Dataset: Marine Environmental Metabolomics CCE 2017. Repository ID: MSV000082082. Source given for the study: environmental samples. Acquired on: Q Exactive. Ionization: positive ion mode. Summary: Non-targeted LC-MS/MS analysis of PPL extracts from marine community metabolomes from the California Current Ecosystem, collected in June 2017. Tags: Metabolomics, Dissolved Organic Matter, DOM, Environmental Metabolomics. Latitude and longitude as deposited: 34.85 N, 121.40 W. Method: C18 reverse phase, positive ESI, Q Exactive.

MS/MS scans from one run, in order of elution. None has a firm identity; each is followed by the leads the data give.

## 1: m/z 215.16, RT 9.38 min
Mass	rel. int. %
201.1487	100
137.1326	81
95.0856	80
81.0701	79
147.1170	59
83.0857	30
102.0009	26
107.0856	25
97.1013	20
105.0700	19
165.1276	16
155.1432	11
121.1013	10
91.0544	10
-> No annotation.

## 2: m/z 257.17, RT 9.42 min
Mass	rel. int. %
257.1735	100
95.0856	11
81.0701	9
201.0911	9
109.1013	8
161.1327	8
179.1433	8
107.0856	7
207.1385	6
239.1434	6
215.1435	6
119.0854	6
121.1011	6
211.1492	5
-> Small ions: 121.1011 C9H13+, 109.1013 C8H13+, 107.0856 C8H11+, 95.0856 C7H11+, 81.0701 C6H9+.

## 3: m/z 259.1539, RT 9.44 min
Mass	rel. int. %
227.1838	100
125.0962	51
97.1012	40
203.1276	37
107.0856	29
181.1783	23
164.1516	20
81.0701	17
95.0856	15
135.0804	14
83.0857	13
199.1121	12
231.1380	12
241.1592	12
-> Small ions: 125.0962 C8H13O+, 107.0856 C8H11+, 97.1012 C7H13+, 95.0856 C7H11+, 83.0857 C6H11+, 81.0701 C6H9+.

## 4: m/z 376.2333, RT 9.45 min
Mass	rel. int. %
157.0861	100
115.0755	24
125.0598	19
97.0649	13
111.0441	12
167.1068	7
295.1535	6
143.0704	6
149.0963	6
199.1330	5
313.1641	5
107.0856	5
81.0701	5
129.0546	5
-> Small ions: 157.0861 C8H13O3+, 149.0963 C10H13O+, 143.0704 C7H11O3+, 125.0598 C7H9O2+, 115.0755 C6H11O2+, 111.0441 C6H7O2+, 107.0856 C8H11+, 97.0649 C6H9O+.

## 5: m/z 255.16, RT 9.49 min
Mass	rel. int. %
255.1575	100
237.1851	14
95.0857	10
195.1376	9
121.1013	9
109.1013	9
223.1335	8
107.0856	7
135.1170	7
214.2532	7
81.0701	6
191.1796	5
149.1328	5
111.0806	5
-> Small ions: 149.1328 C11H17+, 135.1170 C10H15+, 121.1013 C9H13+, 111.0806 C7H11O+, 109.1013 C8H13+, 107.0856 C8H11+, 95.0857 C7H11+, 81.0701 C6H9+.

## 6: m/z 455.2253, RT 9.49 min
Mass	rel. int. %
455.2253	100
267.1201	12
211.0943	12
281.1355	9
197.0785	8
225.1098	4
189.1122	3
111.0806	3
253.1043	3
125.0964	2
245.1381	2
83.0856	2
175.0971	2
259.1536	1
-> Small ions: 125.0964 C8H13O+, 111.0806 C7H11O+, 83.0856 C6H11+.

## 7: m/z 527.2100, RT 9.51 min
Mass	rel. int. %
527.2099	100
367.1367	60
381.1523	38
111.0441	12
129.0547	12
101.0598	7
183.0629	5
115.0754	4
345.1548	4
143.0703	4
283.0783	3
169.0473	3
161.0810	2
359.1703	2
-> Small ions: 143.0703 C7H11O3+, 129.0547 C6H9O3+, 115.0754 C6H11O2+, 111.0441 C6H7O2+, 101.0598 C5H9O2+.

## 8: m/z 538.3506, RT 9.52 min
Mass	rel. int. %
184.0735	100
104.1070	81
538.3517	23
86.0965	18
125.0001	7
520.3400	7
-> Small ions: 104.1070 C5H14NO+, 86.0965 C5H12N+.

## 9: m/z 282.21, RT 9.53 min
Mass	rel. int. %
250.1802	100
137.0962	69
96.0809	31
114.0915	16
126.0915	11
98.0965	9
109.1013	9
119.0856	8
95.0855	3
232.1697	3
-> No annotation.

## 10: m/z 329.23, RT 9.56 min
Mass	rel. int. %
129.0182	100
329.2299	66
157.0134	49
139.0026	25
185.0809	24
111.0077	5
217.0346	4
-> Not annotated.

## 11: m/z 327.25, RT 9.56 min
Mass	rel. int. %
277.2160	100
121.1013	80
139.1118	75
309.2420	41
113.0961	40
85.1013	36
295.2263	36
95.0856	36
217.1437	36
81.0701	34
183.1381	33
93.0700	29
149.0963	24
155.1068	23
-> Small ions: 121.1013 C9H13+, 113.0961 C7H13O+, 95.0856 C7H11+, 93.0700 C7H9+, 85.1013 C6H13+, 81.0701 C6H9+.

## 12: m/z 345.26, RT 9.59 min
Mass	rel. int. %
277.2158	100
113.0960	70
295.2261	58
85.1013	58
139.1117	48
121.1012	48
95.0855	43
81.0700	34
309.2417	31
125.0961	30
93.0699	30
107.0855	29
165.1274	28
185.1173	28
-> Small ions: 139.1117 C9H15O+, 125.0961 C8H13O+, 121.1012 C9H13+, 113.0960 C7H13O+, 107.0855 C8H11+, 95.0855 C7H11+, 93.0699 C7H9+, 85.1013 C6H13+, 81.0700 C6H9+.

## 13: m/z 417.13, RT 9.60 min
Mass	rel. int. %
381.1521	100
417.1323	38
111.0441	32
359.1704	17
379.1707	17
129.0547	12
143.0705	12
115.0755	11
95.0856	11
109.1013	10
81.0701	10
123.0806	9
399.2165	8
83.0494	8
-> Small ions: 143.0705 C7H11O3+, 129.0547 C6H9O3+, 123.0806 C8H11O+, 115.0755 C6H11O2+, 111.0441 C6H7O2+, 109.1013 C8H13+, 95.0856 C7H11+, 83.0494 C5H7O+, 81.0701 C6H9+.

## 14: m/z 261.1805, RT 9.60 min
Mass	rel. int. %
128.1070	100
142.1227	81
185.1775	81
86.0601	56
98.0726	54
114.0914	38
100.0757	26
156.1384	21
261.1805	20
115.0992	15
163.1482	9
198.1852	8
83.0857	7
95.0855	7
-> Small ions: 156.1384 C9H18NO+, 142.1227 C8H16NO+, 128.1070 C7H14NO+, 114.0914 C6H12NO+, 100.0757 C5H10NO+, 95.0855 C7H11+, 86.0601 C4H8NO+, 83.0857 C6H11+.

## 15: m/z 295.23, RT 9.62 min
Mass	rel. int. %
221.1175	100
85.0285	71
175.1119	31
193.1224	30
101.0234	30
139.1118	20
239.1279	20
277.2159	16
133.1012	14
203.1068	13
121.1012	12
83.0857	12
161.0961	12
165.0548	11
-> Small ions: 85.0285 C4H5O2+, 83.0857 C6H11+.

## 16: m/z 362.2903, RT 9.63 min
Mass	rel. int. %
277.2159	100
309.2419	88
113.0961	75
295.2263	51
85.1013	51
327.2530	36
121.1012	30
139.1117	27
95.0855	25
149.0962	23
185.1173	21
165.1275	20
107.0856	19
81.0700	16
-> Small ions: 149.0962 C10H13O+, 139.1117 C9H15O+, 121.1012 C9H13+, 113.0961 C7H13O+, 107.0856 C8H11+, 95.0855 C7H11+, 85.1013 C6H13+, 81.0700 C6H9+.

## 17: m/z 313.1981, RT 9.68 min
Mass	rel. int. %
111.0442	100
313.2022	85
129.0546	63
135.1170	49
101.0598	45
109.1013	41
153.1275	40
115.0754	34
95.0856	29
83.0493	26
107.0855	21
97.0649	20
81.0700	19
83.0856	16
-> Small ions: 135.1170 C10H15+, 115.0754 C6H11O2+, 111.0442 C6H7O2+, 109.1013 C8H13+, 107.0855 C8H11+, 101.0598 C5H9O2+, 97.0649 C6H9O+, 95.0856 C7H11+, 83.0856 C6H11+, 83.0493 C5H7O+, 81.0700 C6H9+.

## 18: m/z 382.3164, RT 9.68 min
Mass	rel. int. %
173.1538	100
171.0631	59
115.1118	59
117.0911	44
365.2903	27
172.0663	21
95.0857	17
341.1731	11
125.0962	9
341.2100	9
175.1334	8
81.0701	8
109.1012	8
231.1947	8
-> Small ions: 173.1538 C10H21O2+, 125.0962 C8H13O+, 117.0911 C6H13O2+, 115.1118 C7H15O+, 109.1012 C8H13+, 95.0857 C7H11+, 81.0701 C6H9+.

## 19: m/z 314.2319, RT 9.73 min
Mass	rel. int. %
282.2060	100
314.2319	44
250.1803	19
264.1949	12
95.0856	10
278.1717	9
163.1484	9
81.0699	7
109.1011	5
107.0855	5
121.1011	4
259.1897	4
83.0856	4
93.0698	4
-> Small ions: 163.1484 C12H19+, 95.0856 C7H11+, 81.0699 C6H9+.

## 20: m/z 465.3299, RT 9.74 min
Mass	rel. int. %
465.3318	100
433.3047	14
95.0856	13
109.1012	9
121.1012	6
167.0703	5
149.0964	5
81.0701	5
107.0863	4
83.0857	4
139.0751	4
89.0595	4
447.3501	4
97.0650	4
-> Small ions: 149.0964 C10H13O+, 121.1012 C9H13+, 109.1012 C8H13+, 97.0650 C6H9O+, 95.0856 C7H11+, 89.0595 C4H9O2+, 83.0857 C6H11+, 81.0701 C6H9+.

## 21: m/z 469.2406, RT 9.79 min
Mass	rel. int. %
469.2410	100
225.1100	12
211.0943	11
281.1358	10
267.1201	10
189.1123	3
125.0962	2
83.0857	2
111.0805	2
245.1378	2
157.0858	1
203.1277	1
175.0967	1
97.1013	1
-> Small ions: 157.0858 C8H13O3+, 125.0962 C8H13O+, 111.0805 C7H11O+, 97.1013 C7H13+, 83.0857 C6H11+.

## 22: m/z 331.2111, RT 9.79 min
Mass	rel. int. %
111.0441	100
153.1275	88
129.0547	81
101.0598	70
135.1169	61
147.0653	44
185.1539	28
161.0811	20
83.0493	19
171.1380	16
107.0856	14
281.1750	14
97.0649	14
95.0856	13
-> Small ions: 171.1380 C10H19O2+, 161.0811 C7H13O4+, 153.1275 C10H17O+, 147.0653 C6H11O4+, 135.1169 C10H15+, 129.0547 C6H9O3+, 111.0441 C6H7O2+, 107.0856 C8H11+, 101.0598 C5H9O2+, 97.0649 C6H9O+, 95.0856 C7H11+, 83.0493 C5H7O+.

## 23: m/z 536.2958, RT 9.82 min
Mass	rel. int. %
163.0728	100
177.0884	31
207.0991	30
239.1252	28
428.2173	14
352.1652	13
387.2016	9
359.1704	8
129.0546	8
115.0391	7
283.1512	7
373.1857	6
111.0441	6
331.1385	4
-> Small ions: 129.0546 C6H9O3+, 115.0391 C5H7O3+, 111.0441 C6H7O2+.

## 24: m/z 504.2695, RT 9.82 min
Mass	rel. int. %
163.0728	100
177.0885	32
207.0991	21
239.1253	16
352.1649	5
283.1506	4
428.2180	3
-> No confident match or formula.

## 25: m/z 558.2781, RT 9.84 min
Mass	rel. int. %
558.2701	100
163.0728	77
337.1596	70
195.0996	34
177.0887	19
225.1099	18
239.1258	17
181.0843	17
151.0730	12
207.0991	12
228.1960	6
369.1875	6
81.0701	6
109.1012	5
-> Small ions: 109.1012 C8H13+, 81.0701 C6H9+.

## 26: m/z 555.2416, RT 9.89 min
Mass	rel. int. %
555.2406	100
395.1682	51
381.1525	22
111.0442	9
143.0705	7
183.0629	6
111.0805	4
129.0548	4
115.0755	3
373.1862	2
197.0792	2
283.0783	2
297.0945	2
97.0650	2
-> Small ions: 143.0705 C7H11O3+, 129.0548 C6H9O3+, 115.0755 C6H11O2+, 111.0805 C7H11O+, 111.0442 C6H7O2+.

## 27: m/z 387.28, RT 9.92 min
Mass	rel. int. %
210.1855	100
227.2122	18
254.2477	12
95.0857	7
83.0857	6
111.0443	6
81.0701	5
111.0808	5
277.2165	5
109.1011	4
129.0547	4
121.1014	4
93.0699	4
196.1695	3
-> Small ions: 111.0443 C6H7O2+, 95.0857 C7H11+, 83.0857 C6H11+, 81.0701 C6H9+.

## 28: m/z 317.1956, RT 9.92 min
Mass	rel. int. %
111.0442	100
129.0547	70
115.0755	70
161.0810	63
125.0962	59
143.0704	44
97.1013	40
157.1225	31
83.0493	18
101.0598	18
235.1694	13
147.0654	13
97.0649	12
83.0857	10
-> Small ions: 161.0810 C7H13O4+, 157.1225 C9H17O2+, 147.0654 C6H11O4+, 143.0704 C7H11O3+, 129.0547 C6H9O3+, 125.0962 C8H13O+, 115.0755 C6H11O2+, 111.0442 C6H7O2+, 101.0598 C5H9O2+, 97.1013 C7H13+, 97.0649 C6H9O+, 83.0857 C6H11+, 83.0493 C5H7O+.

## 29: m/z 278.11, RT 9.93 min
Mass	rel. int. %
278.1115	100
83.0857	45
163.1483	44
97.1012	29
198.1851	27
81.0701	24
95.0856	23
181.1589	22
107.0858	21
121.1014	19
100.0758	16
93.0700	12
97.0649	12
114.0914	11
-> Small ions: 114.0914 C6H12NO+, 100.0758 C5H10NO+, 97.1012 C7H13+, 97.0649 C6H9O+, 95.0856 C7H11+, 93.0700 C7H9+, 83.0857 C6H11+, 81.0701 C6H9+.
